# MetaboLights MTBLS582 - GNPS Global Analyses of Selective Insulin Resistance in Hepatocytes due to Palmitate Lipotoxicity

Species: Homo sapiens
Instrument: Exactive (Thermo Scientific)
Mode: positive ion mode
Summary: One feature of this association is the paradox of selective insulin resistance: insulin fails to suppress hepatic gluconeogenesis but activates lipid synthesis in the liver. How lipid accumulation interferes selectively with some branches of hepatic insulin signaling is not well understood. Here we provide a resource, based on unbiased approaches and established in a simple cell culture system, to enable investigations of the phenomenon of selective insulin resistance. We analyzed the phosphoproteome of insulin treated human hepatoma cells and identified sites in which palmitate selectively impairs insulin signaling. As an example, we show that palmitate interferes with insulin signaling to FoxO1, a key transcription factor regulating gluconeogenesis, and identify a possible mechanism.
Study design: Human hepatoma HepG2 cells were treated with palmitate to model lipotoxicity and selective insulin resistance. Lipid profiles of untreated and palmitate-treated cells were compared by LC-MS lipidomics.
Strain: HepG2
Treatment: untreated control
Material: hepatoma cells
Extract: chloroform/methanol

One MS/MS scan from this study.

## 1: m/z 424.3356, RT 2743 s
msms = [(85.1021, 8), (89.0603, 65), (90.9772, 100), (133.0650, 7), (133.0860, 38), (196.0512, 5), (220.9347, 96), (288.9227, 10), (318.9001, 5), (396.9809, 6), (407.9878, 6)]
Tentative composition C22H47O7+. The selected precursor is its M+1 isotope peak.
